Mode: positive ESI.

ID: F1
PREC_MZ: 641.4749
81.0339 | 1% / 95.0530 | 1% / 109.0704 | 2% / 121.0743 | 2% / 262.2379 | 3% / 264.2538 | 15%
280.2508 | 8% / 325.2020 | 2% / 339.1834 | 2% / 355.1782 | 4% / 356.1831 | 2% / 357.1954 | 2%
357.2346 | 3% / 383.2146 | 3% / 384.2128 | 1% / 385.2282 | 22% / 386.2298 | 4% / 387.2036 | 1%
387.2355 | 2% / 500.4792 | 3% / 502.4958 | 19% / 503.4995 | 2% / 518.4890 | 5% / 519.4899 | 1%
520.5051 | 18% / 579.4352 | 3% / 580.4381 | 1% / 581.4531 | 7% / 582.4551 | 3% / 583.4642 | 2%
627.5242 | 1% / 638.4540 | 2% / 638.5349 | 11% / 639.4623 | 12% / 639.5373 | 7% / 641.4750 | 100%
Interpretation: Precursor loses C2H4O2 to 581.4531. Small ions: 81.0339 C5H5O+. Retention time: 10.1 min.

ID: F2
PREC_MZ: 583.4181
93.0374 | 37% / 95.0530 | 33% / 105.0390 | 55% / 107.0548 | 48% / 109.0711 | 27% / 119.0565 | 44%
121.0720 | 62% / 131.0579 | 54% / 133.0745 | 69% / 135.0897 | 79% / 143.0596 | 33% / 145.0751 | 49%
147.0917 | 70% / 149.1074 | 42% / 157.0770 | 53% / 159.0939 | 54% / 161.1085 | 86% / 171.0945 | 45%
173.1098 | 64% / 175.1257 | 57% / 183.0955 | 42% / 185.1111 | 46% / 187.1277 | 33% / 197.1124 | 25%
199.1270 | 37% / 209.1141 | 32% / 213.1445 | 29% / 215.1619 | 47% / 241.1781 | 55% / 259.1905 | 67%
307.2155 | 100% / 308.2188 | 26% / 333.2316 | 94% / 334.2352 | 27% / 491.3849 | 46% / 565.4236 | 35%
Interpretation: Small ions: 149.1074 C9H13N2+, 147.0917 C9H11N2+. Retention time: 8.5 min.

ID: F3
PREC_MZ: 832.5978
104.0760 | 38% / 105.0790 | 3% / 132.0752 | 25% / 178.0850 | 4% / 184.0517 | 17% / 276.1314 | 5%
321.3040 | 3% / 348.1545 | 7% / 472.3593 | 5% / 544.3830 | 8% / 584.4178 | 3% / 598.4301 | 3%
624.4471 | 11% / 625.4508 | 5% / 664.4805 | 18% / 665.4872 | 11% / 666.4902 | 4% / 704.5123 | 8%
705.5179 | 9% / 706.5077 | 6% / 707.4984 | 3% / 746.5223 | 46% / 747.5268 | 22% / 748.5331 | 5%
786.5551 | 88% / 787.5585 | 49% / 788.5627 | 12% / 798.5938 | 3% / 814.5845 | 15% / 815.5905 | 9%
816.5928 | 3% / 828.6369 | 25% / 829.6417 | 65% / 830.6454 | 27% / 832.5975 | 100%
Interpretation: Precursor loses H2O to 814.5845, C2H6O to 786.5551. Retention time: 8.9 min.

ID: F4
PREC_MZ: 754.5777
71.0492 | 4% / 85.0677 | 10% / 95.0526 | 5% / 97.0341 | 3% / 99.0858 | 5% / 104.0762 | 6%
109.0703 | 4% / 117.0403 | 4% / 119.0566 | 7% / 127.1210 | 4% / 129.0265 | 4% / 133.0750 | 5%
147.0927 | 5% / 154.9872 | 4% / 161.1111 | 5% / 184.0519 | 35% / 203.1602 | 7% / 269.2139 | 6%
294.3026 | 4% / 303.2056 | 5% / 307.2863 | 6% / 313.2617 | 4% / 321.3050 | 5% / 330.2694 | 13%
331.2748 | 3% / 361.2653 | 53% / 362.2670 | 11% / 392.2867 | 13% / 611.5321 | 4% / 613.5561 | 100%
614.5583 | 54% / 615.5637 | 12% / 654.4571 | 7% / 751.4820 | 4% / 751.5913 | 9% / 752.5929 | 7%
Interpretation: Ion formula probably C43H81NO7P+. Retention time: 8.6 min.

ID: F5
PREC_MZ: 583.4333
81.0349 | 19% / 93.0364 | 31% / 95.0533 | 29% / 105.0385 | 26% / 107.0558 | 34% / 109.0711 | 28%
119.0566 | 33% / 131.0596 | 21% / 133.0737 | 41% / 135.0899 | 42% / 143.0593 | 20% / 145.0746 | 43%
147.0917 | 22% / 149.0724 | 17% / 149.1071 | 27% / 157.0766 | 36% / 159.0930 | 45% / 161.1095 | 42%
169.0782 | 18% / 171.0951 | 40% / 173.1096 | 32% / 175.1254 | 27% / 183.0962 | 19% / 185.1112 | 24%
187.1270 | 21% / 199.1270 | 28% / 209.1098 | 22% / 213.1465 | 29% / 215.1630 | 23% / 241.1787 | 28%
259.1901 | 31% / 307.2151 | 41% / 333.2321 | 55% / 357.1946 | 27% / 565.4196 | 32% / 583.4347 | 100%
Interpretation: Small ions: 149.1071 C9H13N2+, 147.0917 C9H11N2+. Retention time: 8.5 min.

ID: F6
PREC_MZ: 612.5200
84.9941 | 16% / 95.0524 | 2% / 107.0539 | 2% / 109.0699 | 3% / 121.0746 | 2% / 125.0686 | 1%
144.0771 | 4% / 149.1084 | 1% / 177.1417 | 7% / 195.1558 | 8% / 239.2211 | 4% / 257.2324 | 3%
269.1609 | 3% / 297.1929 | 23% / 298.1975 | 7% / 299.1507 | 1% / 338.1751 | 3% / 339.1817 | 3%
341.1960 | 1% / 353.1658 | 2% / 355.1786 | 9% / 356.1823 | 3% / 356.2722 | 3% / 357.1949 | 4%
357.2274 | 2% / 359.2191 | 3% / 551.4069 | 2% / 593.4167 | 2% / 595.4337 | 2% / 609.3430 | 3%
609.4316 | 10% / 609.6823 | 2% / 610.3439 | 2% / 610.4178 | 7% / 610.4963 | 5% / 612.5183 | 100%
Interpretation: Small ions: 144.0771 C5H10N3O2+. Retention time: 9.6 min.

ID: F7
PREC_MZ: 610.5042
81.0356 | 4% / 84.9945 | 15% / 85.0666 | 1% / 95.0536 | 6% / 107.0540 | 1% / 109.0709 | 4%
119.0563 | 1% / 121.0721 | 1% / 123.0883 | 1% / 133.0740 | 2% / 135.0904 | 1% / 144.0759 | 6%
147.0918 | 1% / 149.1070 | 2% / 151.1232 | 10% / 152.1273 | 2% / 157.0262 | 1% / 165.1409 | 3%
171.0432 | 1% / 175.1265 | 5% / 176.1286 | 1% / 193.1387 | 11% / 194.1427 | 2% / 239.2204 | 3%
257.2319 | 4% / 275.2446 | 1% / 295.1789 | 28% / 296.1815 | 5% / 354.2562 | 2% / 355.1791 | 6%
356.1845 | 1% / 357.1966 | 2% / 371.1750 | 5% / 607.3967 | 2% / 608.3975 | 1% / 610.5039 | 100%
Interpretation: Small ions: 151.1232 C9H15N2+, 149.1070 C9H13N2+. Retention time: 8.9 min.

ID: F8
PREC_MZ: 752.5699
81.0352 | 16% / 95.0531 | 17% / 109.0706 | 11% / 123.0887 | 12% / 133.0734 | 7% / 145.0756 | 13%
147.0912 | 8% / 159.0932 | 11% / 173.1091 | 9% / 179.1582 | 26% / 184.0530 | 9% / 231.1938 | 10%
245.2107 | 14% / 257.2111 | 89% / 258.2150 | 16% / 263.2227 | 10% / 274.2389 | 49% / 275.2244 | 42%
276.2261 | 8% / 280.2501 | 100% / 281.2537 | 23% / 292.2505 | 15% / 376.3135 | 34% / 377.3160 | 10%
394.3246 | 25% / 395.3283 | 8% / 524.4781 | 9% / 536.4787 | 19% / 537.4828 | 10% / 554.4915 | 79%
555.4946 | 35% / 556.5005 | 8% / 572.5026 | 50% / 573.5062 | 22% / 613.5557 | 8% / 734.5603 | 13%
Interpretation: Small ions: 147.0912 C9H11N2+. Retention time: 9.3 min.

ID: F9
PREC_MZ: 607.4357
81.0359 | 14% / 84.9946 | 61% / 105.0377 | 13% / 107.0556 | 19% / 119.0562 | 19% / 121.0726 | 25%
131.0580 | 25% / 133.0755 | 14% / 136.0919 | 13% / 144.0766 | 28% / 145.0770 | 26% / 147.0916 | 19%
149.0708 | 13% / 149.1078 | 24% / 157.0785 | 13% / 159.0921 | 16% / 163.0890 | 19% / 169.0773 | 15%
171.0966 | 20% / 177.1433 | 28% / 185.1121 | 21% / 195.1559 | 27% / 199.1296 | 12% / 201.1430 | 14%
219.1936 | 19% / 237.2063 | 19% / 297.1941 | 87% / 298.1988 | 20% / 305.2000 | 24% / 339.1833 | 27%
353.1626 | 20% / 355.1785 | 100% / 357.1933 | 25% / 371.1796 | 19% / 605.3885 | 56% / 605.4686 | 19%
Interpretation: Small ions: 149.1078 C9H13N2+, 147.0916 C9H11N2+, 144.0766 C5H10N3O2+, 133.0755 C8H9N2+. Retention time: 8.4 min.

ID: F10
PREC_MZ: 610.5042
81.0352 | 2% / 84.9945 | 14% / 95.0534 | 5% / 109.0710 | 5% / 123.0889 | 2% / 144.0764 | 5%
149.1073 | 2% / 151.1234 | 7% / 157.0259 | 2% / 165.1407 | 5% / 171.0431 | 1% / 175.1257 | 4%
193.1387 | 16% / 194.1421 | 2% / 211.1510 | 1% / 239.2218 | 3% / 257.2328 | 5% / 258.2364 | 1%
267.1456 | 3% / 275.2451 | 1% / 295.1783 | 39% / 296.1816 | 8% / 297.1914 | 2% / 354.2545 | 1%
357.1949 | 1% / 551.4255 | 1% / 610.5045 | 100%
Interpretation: Small ions: 151.1234 C9H15N2+, 144.0764 C5H10N3O2+. Retention time: 8.9 min.

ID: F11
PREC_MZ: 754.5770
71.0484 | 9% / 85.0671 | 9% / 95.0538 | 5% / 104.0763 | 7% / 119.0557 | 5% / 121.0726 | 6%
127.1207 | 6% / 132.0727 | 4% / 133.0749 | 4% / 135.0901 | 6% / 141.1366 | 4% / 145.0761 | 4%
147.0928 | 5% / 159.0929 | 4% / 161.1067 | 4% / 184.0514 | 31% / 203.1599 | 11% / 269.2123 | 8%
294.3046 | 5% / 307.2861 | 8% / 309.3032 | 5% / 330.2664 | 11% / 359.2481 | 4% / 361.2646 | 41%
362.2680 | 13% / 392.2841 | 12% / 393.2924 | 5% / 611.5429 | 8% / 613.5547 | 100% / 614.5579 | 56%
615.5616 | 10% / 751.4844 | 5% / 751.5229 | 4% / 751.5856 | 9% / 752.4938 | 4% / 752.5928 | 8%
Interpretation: Peaks explained: 613.5547 C41H73O3+, 71.0484 C4H7O+. Ion formula probably C43H81NO7P+. Retention time: 8.7 min.

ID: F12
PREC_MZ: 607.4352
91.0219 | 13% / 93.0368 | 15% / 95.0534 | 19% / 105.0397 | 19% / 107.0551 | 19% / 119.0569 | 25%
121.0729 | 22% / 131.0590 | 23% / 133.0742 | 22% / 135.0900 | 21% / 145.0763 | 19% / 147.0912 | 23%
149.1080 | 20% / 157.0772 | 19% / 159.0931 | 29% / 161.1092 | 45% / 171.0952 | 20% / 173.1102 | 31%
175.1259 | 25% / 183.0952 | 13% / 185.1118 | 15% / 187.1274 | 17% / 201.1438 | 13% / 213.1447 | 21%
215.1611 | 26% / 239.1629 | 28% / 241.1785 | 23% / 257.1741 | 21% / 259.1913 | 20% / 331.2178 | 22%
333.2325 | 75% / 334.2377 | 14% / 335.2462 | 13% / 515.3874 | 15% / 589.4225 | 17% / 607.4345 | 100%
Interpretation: Precursor loses H2O to 589.4225. Small ions: 147.0912 C9H11N2+. Retention time: 8.5 min.

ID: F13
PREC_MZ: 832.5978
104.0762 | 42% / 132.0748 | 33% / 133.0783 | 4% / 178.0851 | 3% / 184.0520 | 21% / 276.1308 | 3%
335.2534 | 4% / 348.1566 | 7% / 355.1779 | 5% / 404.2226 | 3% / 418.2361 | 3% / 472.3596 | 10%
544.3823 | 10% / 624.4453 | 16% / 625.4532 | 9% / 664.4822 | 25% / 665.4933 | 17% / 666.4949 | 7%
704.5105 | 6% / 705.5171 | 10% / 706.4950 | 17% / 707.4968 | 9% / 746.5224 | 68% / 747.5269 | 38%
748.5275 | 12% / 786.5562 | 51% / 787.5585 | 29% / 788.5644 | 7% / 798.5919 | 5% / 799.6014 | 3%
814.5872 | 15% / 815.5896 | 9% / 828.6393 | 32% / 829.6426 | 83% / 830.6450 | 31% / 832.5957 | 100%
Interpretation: Precursor loses H2O to 814.5872, C2H6O to 786.5562. Retention time: 9.0 min.

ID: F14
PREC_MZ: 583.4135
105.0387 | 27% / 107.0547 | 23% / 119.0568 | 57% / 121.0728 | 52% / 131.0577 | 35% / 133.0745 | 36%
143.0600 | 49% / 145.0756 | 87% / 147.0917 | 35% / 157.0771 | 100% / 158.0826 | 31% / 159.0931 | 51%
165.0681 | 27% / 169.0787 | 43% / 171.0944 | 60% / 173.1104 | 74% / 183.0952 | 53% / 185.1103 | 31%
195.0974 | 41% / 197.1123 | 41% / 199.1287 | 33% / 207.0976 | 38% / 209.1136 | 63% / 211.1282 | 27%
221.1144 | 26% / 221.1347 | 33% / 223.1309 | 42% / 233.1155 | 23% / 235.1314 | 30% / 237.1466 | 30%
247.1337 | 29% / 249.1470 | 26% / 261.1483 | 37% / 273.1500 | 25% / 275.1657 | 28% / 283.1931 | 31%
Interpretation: Small ions: 147.0917 C9H11N2+, 143.0600 C9H7N2+. Retention time: 8.4 min.

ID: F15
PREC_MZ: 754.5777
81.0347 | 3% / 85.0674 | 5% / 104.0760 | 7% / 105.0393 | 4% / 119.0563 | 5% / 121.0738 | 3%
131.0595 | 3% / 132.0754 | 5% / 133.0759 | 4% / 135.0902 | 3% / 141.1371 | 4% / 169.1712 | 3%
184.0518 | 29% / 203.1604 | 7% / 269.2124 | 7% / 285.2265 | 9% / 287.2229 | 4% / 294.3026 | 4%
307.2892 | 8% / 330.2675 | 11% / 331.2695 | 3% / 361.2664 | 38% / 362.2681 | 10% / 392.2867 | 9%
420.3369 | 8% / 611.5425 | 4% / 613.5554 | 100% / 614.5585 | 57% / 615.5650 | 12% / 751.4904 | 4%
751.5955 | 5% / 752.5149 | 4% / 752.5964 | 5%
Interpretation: Ion formula probably C43H81NO7P+. Retention time: 8.6 min.

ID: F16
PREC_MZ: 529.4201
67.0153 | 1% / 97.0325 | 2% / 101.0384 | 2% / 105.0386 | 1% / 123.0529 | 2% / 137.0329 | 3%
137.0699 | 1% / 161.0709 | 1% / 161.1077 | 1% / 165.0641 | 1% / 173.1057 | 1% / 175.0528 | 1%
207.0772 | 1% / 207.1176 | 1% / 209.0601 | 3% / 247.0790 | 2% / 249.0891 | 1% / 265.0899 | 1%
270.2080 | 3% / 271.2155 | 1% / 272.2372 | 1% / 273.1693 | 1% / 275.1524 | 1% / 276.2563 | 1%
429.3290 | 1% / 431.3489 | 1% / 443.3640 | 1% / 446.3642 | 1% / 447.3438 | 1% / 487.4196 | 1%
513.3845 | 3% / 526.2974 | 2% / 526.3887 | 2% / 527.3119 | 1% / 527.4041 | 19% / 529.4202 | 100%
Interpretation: Small ions: 161.1077 C10H13N2+, 101.0384 C8H5+. Retention time: 9.8 min.

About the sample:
Source: Lobophytum sp.
Acquired on: maXis
Sample metadata: material: soft coral extract
Study: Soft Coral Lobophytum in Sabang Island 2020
